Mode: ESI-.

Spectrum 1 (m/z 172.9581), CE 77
154.9476[100] C2H3O4S2- (loss of H2O); 76.9701[28] CHO2S- (loss of CH4O3S); 136.9375[5] C2HO3S2- (loss of 2 H2O);
172.9581[5] C2H5O5S2- precursor; 59.9675[2]; 65.0147[2]
Annotation?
Best ion formula, uncertain: C2H5O5S2-. A better scan would help confirm this. It comes off at 79 s.

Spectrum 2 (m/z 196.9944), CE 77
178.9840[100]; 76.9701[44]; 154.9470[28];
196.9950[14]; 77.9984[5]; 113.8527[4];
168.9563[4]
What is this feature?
Likely inorganic or metal-containing ion. It comes off at 77 s.

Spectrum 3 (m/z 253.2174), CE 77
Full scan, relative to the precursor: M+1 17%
253.2176[100] C16H29O2- precursor; 157.1239[10] C9H17O2- (loss of C7H12); 143.6226[5]
What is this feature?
C16H29O2-; most likely C16H30O2 as [M-H]-. No structure assigned. A better scan would help confirm this. It comes off at 77 s.

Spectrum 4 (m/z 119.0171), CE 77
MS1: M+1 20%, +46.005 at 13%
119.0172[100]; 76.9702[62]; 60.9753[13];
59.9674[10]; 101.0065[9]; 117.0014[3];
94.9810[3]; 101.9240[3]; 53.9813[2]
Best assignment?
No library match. Formula: undetermined. Neutral losses: H2O to 101.0065, C3H6 to 76.9702. It comes off at 80 s.

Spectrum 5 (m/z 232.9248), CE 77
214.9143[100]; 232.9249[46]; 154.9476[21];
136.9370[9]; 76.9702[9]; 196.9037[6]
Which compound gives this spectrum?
Likely inorganic or metal-containing ion. It comes off at 80 s.

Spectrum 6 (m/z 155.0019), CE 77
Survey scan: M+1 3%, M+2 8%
76.9703[100] CHO2S- (loss of C2H6O3); 44.9168[24]; 129.1012[23];
84.9454[22]
Best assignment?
Best ion formula, uncertain: C3H7O5S-. It comes off at 78 s.
Possible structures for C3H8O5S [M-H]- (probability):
- methyl 2,2-dihydroxyethanesulfonate, COS(=O)(=O)CC(O)O, p=0.14
- 2-hydroxypropan-2-yl hydrogen sulfate, CC(C)(O)OS(=O)(=O)O, p=0.03
- none of these, p=0.83

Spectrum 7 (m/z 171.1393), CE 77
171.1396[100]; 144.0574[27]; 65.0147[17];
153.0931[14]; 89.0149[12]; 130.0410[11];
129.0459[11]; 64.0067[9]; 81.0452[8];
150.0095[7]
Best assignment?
Best ion formula, uncertain: C10H19O2-. A better scan would help confirm this. The spectrum may be mixed. It comes off at 79 s.

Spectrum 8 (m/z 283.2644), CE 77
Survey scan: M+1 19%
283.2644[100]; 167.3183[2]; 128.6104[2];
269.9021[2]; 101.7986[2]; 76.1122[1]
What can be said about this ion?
Ion formula C18H35O2-; adduct and structure open. A better scan would help confirm this. It comes off at 78 s.

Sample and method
Instrument: Thermo Orbitrap Exploris 240
Run type: pooled QC
Sample: material: Bacterial cells
Study: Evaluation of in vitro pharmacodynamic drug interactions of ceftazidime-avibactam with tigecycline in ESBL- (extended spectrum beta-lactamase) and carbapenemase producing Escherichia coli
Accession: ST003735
